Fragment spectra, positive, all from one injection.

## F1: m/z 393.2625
strong (>30%): 359.2580 341.2474 256.0815 225.1604 159.1168 [C12H15+] 157.0976 147.1169 [C11H15+] 145.1012 [C11H13+] 135.1169 [C10H15+] 133.1013 [C10H13+] 123.1170 [C9H15+] 121.1014 [C9H13+] 121.0651 [C8H9O+] 119.0858 [C9H11+] 109.1015 [C8H13+] 107.0859 [C8H11+] 105.0703 [C8H9+] 95.0860 [C7H11+] 93.0704 [C7H9+] 81.0705 [C6H9+]
medium (5-30%): 161.1325 [C12H17+] 149.1325 [C11H17+] 135.0806 [C9H11O+] 125.0964 [C8H13O+] 123.0807 [C8H11O+] 109.0652 [C7H9O+] 91.0547 [C7H7+] 79.0549 [C6H7+]
Interpretation: Best ion formula, uncertain: C23H37O5+. RT = 645 s

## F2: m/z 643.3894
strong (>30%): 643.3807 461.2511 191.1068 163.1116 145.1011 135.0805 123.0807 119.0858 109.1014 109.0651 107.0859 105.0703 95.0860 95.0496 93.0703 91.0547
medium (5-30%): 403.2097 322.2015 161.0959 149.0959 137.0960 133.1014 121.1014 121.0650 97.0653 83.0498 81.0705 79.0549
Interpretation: Low-mass fragments fit 163.1116 C11H15O+, 161.0959 C11H13O+, 149.0959 C10H13O+, 145.1011 C11H13+, 137.0960 C9H13O+, 135.0805 C9H11O+, 133.1014 C10H13+, 123.0807 C8H11O+, 121.1014 C9H13+, 121.0650 C8H9O+, 119.0858 C9H11+, 109.1014 C8H13+, 109.0651 C7H9O+, 107.0859 C8H11+, 105.0703 C8H9+, 97.0653 C6H9O+, 95.0860 C7H11+, 95.0496 C6H7O+, 93.0703 C7H9+, 91.0547 C7H7+. Often a marker: 91.0547 (benzyl or tropylium); isomers are possible. No confident formula. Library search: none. RT = 646 s

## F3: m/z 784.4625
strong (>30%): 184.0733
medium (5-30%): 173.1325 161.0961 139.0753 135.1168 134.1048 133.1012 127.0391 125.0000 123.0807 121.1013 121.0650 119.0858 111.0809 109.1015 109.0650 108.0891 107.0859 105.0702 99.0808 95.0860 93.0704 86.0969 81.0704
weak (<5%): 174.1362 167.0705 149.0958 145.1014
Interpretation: Low-mass fragments fit 173.1325 C13H17+, 161.0961 C11H13O+, 135.1168 C10H15+, 133.1012 C10H13+, 127.0391 C6H7O3+, 123.0807 C8H11O+, 121.1013 C9H13+, 121.0650 C8H9O+, 119.0858 C9H11+, 111.0809 C7H11O+, 109.1015 C8H13+, 109.0650 C7H9O+, 107.0859 C8H11+, 105.0702 C8H9+, 99.0808 C6H11O+, 95.0860 C7H11+, 93.0704 C7H9+, 86.0969 C5H12N+, 81.0704 C6H9+. No confident formula. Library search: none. RT = 649 s

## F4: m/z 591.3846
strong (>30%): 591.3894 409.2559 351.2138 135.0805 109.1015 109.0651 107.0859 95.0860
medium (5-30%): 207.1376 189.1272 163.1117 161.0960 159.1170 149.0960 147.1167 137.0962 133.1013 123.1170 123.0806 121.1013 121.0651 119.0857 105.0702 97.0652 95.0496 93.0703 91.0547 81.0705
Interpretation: Low-mass fragments fit 163.1117 C11H15O+, 161.0960 C11H13O+, 159.1170 C12H15+, 149.0960 C10H13O+, 147.1167 C11H15+, 137.0962 C9H13O+, 135.0805 C9H11O+, 133.1013 C10H13+, 123.1170 C9H15+, 123.0806 C8H11O+, 121.1013 C9H13+, 121.0651 C8H9O+, 119.0857 C9H11+, 109.1015 C8H13+, 109.0651 C7H9O+, 107.0859 C8H11+, 105.0702 C8H9+, 97.0652 C6H9O+, 95.0860 C7H11+, 95.0496 C6H7O+, 93.0703 C7H9+, 91.0547 C7H7+. Often a marker: 91.0547 (benzyl or tropylium); isomers are possible. Ranked ion formulas (unconfirmed): C29H55N2O10+ (96% of fragment height). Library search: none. RT = 653 s

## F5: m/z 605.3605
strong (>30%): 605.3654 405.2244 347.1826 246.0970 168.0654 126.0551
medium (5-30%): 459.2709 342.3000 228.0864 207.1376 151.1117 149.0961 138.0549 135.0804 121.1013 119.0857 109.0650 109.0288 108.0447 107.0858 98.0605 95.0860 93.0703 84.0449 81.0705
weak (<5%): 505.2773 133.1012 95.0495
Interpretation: Low-mass fragments fit 168.0654 C8H10NO3+, 151.1117 C10H15O+, 149.0961 C10H13O+, 138.0549 C7H8NO2+, 135.0804 C9H11O+, 126.0551 C6H8NO2+, 121.1013 C9H13+, 119.0857 C9H11+, 109.0650 C7H9O+, 109.0288 C6H5O2+, 108.0447 C6H6NO+, 107.0858 C8H11+, 98.0605 C5H8NO+, 95.0860 C7H11+, 93.0703 C7H9+, 84.0449 C4H6NO+, 81.0705 C6H9+. Often a marker: 84.0449 (glutamate or glutamine fragment); isomers are possible. No confident formula. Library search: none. RT = 656 s

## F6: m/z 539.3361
strong (>30%): 163.1116 [C11H15O+] 161.0959 [C11H13O+] 159.1168 [C12H15+] 147.1168 [C11H15+] 145.1012 [C11H13+] 135.0804 [C9H11O+] 133.1012 [C10H13+] 123.0805 [C8H11O+] 121.1013 [C9H13+] 121.0649 [C8H9O+] 119.0857 [C9H11+] 109.1015 [C8H13+] 109.0651 [C7H9O+] 107.0858 [C8H11+] 105.0702 [C8H9+] 95.0859 [C7H11+] 95.0495 [C6H7O+] 93.0703 [C7H9+] 91.0546 [C7H7+] 83.0497 [C5H7O+] 81.0704 [C6H9+]
medium (5-30%): 189.1273 [C13H17O+] 175.1116 [C12H15O+] 171.1166 [C13H15+] 157.1010 [C12H13+] 137.0960 [C9H13O+] 131.0856 [C10H11+] 111.0806 [C7H11O+]
Interpretation: Best ion formula, uncertain: C33H47O6+. RT = 658 s

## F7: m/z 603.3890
strong (>30%): 405.2240 347.1826 246.0970 207.1378 [C13H19O2+] 168.0654 151.1117 [C10H15O+] 149.0961 [C10H13O+] 135.0804 [C9H11O+] 126.0551 123.1170 [C9H15+] 121.1014 [C9H13+] 109.1015 [C8H13+] 109.0651 [C7H9O+] 107.0858 [C8H11+] 95.0860 [C7H11+] 95.0496 [C6H7O+] 93.0703 [C7H9+]
medium (5-30%): 189.1273 [C13H17O+] 163.1117 [C11H15O+] 137.0961 [C9H13O+] 133.1013 [C10H13+] 123.0806 [C8H11O+] 119.0857 [C9H11+] 113.0600 [C6H9O2+] 111.0807 [C7H11O+] 105.0702 [C8H9+] 97.0653 [C6H9O+] 81.0704 [C6H9+]
Interpretation: Best ion formula, uncertain: C35H55O8+. RT = 660 s

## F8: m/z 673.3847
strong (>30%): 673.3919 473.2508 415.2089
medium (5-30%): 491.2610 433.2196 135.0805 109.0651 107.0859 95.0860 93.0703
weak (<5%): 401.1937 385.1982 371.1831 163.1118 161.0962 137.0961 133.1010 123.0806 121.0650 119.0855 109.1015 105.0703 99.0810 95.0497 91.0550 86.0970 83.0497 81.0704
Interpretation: Low-mass fragments fit 163.1118 C11H15O+, 137.0961 C9H13O+, 135.0805 C9H11O+, 133.1010 C10H13+, 123.0806 C8H11O+, 121.0650 C8H9O+, 119.0855 C9H11+, 109.1015 C8H13+, 109.0651 C7H9O+, 107.0859 C8H11+, 105.0703 C8H9+, 99.0810 C6H11O+, 95.0860 C7H11+, 95.0497 C6H7O+, 93.0703 C7H9+, 86.0970 C5H12N+, 81.0704 C6H9+. Ranked ion formulas (unconfirmed): C31H63O11P2+ (93% of fragment height). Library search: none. RT = 661 s

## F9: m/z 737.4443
strong (>30%): 737.4451 [C38H66NaO12+ precursor] 537.3033 [C27H46NaO9+] 475.3027 [C26H44NaO6+] 417.2611 [C23H38NaO5+]
medium (5-30%): 719.4336 [C38H64NaO11+] 705.4172 701.4206 675.4443 [C37H64NaO9+] 443.2768 [C25H40NaO5+] 398.2419 151.0732 [C7H12NaO2+]
weak (<5%): 683.4135 613.3721 515.3348 [C29H48NaO6+] 487.2679 [C26H40NaO7+] 479.2625 [C24H40NaO8+] 399.2449 387.2515 [C22H36NaO4+] 385.2354 [C22H34NaO4+] 373.2354 [C21H34NaO4+] 291.1564 [C15H24NaO4+] 251.1261 [C12H20NaO4+] 223.1309 [C11H20NaO3+] 135.0808 [C9H11O+] 119.0861 [C9H11+] 109.1017 [C8H13+] 107.0860 [C8H11+] 93.0704 [C7H9+]
Interpretation: Ion C38H66NaO12+, likely [M+Na]+ of C38H66O12; structure open. RT = 661 s

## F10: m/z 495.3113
strong (>30%): 495.3052 331.1897 161.0961 [C11H13O+] 135.0804 [C9H11O+] 133.1012 [C10H13+] 125.0962 [C8H13O+] 119.0857 [C9H11+] 107.0858 [C8H11+] 105.0702 [C8H9+] 95.0860 [C7H11+] 93.0703 [C7H9+]
medium (5-30%): 477.2993 [C31H41O4+] 201.1273 [C14H17O+] 187.1116 [C13H15O+] 175.1118 [C12H15O+] 173.1324 [C13H17+] 163.1116 [C11H15O+] 159.1167 [C12H15+] 157.1011 [C12H13+] 149.0960 [C10H13O+] 147.1167 [C11H15+] 145.1011 [C11H13+] 123.0806 [C8H11O+] 121.1013 [C9H13+] 109.1014 [C8H13+] 109.0651 [C7H9O+] 91.0547 [C7H7+] 81.0704 [C6H9+]
Interpretation: Best ion formula, uncertain: C31H43O5+. RT = 663 s

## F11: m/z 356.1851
strong (>30%): 192.1100 191.1066 [C12H15O2+] 164.1154 163.1117 [C11H15O+] 146.1046 145.1012 [C11H13+] 120.0891 119.0857 [C9H11+] 105.0702 [C8H9+]
medium (5-30%): 313.1183 200.1068 [C13H14NO+] 161.0959 [C11H13O+] 160.0757 [C10H10NO+] 159.1167 [C12H15+] 135.1169 [C10H15+] 135.0806 [C9H11O+] 133.1013 [C10H13+] 121.1014 [C9H13+] 120.0809 [C8H10N+] 117.0701 [C9H9+] 109.1014 [C8H13+] 107.0858 [C8H11+] 95.0860 [C7H11+] 93.0704 [C7H9+] 91.0545 [C7H7+] 86.0970 [C5H12N+] 81.0704 [C6H9+] 79.0548 [C6H7+]
Interpretation: Best ion formula, uncertain: C21H26NO4+. This ion alone may not settle the call. RT = 664 s

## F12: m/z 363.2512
strong (>30%): 185.1172 [C10H17O3+] 139.1117 [C9H15O+] 125.0962 [C8H13O+] 121.1013 [C9H13+] 95.0860 [C7H11+]
medium (5-30%): 347.2938 247.2418 [C18H31+] 173.1324 [C13H17+] 167.1066 [C10H15O2+] 159.1169 [C12H15+] 149.1324 [C11H17+] 144.0444 135.1168 [C10H15+] 133.1012 [C10H13+] 123.1169 [C9H15+] 123.0806 [C8H11O+] 119.0857 [C9H11+] 111.0807 [C7H11O+] 109.1015 [C8H13+] 109.0651 [C7H9O+] 107.0858 [C8H11+] 105.0702 [C8H9+] 97.1016 [C7H13+] 93.0703 [C7H9+] 85.0653 [C5H9O+] 83.0861 [C6H11+] 81.0704 [C6H9+] 79.0548 [C6H7+]
Interpretation: Best ion formula, uncertain: C22H35O4+. RT = 669 s

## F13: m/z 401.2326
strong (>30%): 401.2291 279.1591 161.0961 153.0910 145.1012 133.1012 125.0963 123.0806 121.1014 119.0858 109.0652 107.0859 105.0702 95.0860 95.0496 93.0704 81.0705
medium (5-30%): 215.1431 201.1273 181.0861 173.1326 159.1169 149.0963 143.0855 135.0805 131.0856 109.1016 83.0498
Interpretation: Low-mass fragments fit 173.1326 C13H17+, 159.1169 C12H15+, 149.0963 C10H13O+, 145.1012 C11H13+, 143.0855 C11H11+, 135.0805 C9H11O+, 133.1012 C10H13+, 131.0856 C10H11+, 125.0963 C8H13O+, 123.0806 C8H11O+, 121.1014 C9H13+, 119.0858 C9H11+, 109.1016 C8H13+, 109.0652 C7H9O+, 107.0859 C8H11+, 105.0702 C8H9+, 95.0860 C7H11+, 95.0496 C6H7O+, 93.0704 C7H9+, 81.0705 C6H9+. No confident formula. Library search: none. RT = 671 s

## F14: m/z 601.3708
strong (>30%): 601.3724 [C33H54NaO8+ precursor] 361.1985 [C19H30NaO5+] 135.0806 [C9H11O+] 107.0859 [C8H11+]
medium (5-30%): 419.2403 [C22H36NaO6+] 279.1599 [C16H23O4+] 173.1326 [C13H17+] 163.1116 [C11H15O+] 161.0959 [C11H13O+] 159.1170 [C12H15+] 153.0913 [C9H13O2+] 149.0964 [C10H13O+] 145.1013 [C11H13+] 137.0961 [C9H13O+] 133.1013 [C10H13+] 125.0964 [C8H13O+] 123.0806 [C8H11O+] 121.1015 [C9H13+] 121.0653 [C8H9O+] 119.0858 [C9H11+] 109.1014 [C8H13+] 109.0652 [C7H9O+] 105.0704 [C8H9+] 95.0860 [C7H11+] 95.0496 [C6H7O+] 93.0705 [C7H9+] 91.0549 [C7H7+] 81.0705 [C6H9+]
Interpretation: Ion C33H54NaO8+, likely [M+Na]+ of C33H54O8; structure open. This scan alone may not settle the call. RT = 671 s

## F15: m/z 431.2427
strong (>30%): 135.0805 [C9H11O+] 133.1013 [C10H13+] 119.0858 [C9H11+] 107.0859 [C8H11+]
medium (5-30%): 180.1101 179.1067 [C11H15O2+] 161.0962 [C11H13O+] 153.0547 [C8H9O3+] 149.0962 [C10H13O+] 145.1013 [C11H13+] 136.0838 134.1047 131.0858 [C10H11+] 123.0806 [C8H11O+] 121.1014 [C9H13+] 121.0650 [C8H9O+] 120.0890 113.0600 [C6H9O2+] 109.1016 [C8H13+] 109.0652 [C7H9O+] 108.0892 106.0736 105.0703 [C8H9+] 95.0860 [C7H11+] 95.0496 [C6H7O+] 93.0704 [C7H9+] 91.0547 [C7H7+] 81.0705 [C6H9+]
Interpretation: Ion C25H35O6+, likely [M+H]+ of C25H34O6; structure open. RT = 673 s

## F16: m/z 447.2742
strong (>30%): 186.1207 185.1173 [C10H17O3+] 140.1152 139.1118 [C9H15O+] 121.1015 [C9H13+]
medium (5-30%): 430.2645 374.2408 328.0634 168.1101 167.1067 [C10H15O2+] 133.1012 [C10H13+] 126.0997 125.0963 [C8H13O+] 122.1048 121.0650 [C8H9O+] 119.0857 [C9H11+] 111.0808 [C7H11O+] 111.0444 [C6H7O2+] 109.0652 [C7H9O+] 107.0859 [C8H11+] 105.0703 [C8H9+] 97.1016 [C7H13+] 95.0860 [C7H11+] 95.0498 [C6H7O+] 93.0704 [C7H9+] 83.0861 [C6H11+] 81.0705 [C6H9+] 72.0815
Interpretation: Best ion formula, uncertain: C26H39O6+. RT = 674 s

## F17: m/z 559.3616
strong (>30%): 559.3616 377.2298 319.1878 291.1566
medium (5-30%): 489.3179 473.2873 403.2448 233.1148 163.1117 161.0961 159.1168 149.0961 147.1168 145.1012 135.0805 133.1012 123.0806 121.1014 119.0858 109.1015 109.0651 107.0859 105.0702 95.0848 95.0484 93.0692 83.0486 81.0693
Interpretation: Low-mass fragments fit 163.1117 C11H15O+, 159.1168 C12H15+, 149.0961 C10H13O+, 147.1168 C11H15+, 145.1012 C11H13+, 135.0805 C9H11O+, 133.1012 C10H13+, 123.0806 C8H11O+, 121.1014 C9H13+, 119.0858 C9H11+, 109.1015 C8H13+, 109.0651 C7H9O+, 107.0859 C8H11+, 105.0702 C8H9+. No confident formula. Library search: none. RT = 675 s

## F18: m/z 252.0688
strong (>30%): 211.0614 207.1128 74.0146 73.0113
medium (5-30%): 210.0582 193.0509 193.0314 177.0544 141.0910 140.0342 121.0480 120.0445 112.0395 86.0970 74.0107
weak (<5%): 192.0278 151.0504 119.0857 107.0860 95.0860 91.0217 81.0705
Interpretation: Low-mass fragments fit 140.0342 C6H6NO3+, 112.0395 C5H6NO2+. No confident formula. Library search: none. RT = 675 s

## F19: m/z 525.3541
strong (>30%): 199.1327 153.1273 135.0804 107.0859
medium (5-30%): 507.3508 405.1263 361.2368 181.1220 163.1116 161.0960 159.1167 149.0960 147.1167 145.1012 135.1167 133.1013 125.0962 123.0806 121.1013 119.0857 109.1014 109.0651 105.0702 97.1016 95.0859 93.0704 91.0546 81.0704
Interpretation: Low-mass fragments fit 163.1116 C11H15O+, 161.0960 C11H13O+, 159.1167 C12H15+, 153.1273 C10H17O+, 149.0960 C10H13O+, 147.1167 C11H15+, 145.1012 C11H13+, 135.1167 C10H15+, 135.0804 C9H11O+, 133.1013 C10H13+, 125.0962 C8H13O+, 123.0806 C8H11O+, 121.1013 C9H13+, 119.0857 C9H11+, 109.1014 C8H13+, 109.0651 C7H9O+, 107.0859 C8H11+, 105.0702 C8H9+, 97.1016 C7H13+, 95.0859 C7H11+, 93.0704 C7H9+, 91.0546 C7H7+, 81.0704 C6H9+. Ranked ion formulas (unconfirmed): C28H49N2O7+ (100% of fragment height). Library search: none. RT = 676 s

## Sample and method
Sample origin: Streptomyces scabies
Instrument: Q Exactive
Medium: MYM
Genotype: wild type
Extract: methanol
Dataset: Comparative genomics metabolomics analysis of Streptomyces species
